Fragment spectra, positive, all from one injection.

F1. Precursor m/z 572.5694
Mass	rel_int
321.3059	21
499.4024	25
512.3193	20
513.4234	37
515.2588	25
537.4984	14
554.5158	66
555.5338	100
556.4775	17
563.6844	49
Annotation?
Ion formula probably C37H75NNaO+. This ion alone may not settle the call. RT 4140 s.

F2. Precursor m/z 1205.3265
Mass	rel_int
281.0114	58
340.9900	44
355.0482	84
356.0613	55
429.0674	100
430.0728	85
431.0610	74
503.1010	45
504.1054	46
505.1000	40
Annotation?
Likely siloxane background ion. This scan alone may not settle the call. RT 4166 s.

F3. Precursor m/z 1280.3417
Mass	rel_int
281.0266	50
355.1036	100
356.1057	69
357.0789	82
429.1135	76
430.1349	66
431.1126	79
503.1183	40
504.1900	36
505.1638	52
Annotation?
Likely siloxane background ion. This scan alone may not settle the call. RT 4196 s.

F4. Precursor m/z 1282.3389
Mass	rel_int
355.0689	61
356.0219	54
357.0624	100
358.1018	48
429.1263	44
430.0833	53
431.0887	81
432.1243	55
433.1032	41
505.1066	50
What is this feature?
Likely siloxane background ion. This scan alone may not settle the call. RT 4199 s.

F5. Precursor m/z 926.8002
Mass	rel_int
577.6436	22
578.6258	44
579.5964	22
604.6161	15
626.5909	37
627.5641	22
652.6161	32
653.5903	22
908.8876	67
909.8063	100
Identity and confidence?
Ion formula probably C59H106NO6+. The selected precursor is its M+2 isotope peak. RT 4229 s.

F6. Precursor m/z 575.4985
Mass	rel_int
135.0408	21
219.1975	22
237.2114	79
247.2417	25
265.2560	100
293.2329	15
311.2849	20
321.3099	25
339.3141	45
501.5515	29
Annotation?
Ion formula probably C37H67O4+. This scan alone may not settle the call. Some main peaks are unassigned, so the spectrum may be mixed. RT 4235 s.

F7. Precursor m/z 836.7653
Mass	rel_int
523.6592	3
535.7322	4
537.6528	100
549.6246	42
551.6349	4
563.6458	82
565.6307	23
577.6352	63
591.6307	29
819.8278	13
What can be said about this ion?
Composition C52H102NO6+; not identified further. This scan alone may not settle the call. RT 4244 s.

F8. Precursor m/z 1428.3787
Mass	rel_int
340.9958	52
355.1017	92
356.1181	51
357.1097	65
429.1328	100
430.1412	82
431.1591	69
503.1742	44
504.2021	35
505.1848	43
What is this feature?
Likely siloxane background ion. This scan alone may not settle the call. RT 4247 s.

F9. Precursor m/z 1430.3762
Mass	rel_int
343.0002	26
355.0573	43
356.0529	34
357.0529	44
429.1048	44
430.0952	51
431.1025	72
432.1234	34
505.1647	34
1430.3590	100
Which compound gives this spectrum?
Likely siloxane background ion. This scan alone may not settle the call. RT 4248 s.

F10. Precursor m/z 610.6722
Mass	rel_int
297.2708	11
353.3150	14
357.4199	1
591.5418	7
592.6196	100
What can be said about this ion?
Likely inorganic or metal-containing ion. RT 4255 s.

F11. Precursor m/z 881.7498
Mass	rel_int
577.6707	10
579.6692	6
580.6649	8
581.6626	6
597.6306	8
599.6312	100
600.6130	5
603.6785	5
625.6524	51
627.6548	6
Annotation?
Composition C55H102NaO6+; not identified further. This scan alone may not settle the call. RT 4282 s.

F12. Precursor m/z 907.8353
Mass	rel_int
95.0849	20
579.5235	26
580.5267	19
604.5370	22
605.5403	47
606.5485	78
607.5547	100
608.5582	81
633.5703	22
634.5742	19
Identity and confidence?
By mass alone: 95.0849 C7H11+. Formula: undetermined. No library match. RT 4316 s.

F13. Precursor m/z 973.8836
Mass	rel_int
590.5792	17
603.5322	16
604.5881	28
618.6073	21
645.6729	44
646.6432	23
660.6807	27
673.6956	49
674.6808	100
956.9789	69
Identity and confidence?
Ion formula probably C61H117N2O6+. This ion alone may not settle the call. RT 4366 s.

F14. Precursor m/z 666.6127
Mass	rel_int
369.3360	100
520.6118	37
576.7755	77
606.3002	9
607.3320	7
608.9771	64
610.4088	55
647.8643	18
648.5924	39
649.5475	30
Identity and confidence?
Ion formula probably C45H80NO2+. This scan alone may not settle the call. RT 4367 s.

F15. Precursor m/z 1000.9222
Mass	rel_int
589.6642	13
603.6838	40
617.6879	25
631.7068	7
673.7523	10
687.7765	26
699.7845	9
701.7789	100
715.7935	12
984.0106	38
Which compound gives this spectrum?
Ion formula probably C64H122NO6+. This scan alone may not settle the call. RT 4409 s.

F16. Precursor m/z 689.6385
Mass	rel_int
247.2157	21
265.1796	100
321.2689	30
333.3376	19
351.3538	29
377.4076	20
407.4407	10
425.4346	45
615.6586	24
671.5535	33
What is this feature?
Ion formula probably C45H85O4+. This scan alone may not settle the call. RT 4432 s.

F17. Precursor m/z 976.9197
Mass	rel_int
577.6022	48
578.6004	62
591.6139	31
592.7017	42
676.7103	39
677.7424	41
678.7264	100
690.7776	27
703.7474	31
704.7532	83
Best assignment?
Ion formula probably C62H122NO6+. RT 4447 s.

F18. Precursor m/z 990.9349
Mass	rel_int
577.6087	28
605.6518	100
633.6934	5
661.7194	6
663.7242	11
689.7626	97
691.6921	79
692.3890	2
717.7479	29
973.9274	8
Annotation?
Ion formula probably C63H124NO6+. RT 4453 s.

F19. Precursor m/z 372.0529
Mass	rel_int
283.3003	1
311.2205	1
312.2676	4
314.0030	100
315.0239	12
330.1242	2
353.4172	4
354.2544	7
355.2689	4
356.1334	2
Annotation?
Ranked ion formulas (unconfirmed): C18H15ClN3O2S+ (score 0.08, explains 48%). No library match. RT 4569 s.

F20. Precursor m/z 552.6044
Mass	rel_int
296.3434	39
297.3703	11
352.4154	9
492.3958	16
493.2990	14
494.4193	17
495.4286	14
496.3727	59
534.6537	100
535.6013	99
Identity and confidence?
Ion formula probably C37H78NO+. This scan alone may not settle the call. RT 4585 s.

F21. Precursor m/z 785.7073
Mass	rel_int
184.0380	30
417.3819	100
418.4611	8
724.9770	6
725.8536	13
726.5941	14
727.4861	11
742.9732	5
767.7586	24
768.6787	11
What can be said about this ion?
Ion formula probably C53H94NaO2+. This ion alone may not settle the call. Some main peaks are unassigned, so the spectrum may be mixed. RT 4611 s.

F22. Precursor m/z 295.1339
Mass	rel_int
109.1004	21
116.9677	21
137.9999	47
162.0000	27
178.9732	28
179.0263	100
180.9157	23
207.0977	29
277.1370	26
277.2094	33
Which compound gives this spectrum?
By mass alone: 109.1004 C8H13+. Formula: undetermined. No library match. RT 4647 s.

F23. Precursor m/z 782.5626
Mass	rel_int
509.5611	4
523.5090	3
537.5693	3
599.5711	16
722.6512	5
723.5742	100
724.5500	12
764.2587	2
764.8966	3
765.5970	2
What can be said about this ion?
Composition C42H82NNaO8P+; not identified further. This scan alone may not settle the call. RT 4743 s.

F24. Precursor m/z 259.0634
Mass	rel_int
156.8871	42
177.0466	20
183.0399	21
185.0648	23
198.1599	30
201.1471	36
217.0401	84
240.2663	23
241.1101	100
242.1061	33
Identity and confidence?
Mass differences fit C2H2O3 to 185.0648. Formula: undetermined. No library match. RT 4753 s.

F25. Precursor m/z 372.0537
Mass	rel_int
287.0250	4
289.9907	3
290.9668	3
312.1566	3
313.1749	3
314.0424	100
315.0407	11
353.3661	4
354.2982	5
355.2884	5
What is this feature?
Likely inorganic or metal-containing ion. This scan alone may not settle the call. RT 4769 s.

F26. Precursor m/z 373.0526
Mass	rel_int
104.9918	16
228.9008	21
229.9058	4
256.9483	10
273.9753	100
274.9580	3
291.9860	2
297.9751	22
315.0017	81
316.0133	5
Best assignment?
Likely inorganic or metal-containing ion. RT 4842 s.

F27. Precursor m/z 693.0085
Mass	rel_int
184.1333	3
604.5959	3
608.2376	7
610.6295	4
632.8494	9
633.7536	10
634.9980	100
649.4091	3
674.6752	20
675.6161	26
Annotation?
Likely inorganic or metal-containing ion. This scan alone may not settle the call. RT 4889 s.

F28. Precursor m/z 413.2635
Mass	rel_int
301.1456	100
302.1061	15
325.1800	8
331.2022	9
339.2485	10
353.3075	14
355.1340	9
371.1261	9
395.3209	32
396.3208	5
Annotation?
Ion formula probably C24H38NaO4+. RT 4892 s.

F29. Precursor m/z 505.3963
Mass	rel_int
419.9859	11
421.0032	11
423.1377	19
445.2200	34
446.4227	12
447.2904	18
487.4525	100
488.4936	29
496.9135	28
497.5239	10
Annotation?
Ion formula probably C30H53N2O4+. This scan alone may not settle the call. Some main peaks are unassigned, so the spectrum may be mixed. RT 5056 s.

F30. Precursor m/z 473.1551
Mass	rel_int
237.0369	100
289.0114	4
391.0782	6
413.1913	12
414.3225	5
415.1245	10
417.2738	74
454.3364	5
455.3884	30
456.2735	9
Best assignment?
Ion formula probably C23H26ClN4O5+. RT 5079 s.

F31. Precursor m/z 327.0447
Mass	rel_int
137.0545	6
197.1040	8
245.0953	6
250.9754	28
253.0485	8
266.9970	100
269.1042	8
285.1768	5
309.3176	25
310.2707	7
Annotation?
Ion formula probably C13H15N2O4S2+. Some main peaks are unassigned, so the spectrum may be mixed. RT 5111 s.

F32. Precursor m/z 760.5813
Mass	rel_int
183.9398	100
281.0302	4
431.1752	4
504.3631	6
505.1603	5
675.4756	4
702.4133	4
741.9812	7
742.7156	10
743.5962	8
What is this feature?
Ion formula probably C42H83NO8P+. Class: Glycerophospholipids. RT 5172 s.

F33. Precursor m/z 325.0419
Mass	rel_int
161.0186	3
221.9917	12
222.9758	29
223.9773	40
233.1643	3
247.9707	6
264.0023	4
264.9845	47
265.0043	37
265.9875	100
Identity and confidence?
Reads as calcium adduct ion (CaC16H15NO2S+). RT 5189 s.

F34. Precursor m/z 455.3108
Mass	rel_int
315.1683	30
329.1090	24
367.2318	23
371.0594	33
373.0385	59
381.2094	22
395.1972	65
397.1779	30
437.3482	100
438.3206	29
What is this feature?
Ion formula probably C27H44NaO4+. This ion alone may not settle the call. RT 5240 s.

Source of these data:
Organism: Homo sapiens
MS platform: LTQ Orbitrap Velos
Method: lipidomics, positive mode
Treatment: MERS-CoV expressing RFP infection
Material: Calu-3 2B4 cells
Time: 0 hours
Data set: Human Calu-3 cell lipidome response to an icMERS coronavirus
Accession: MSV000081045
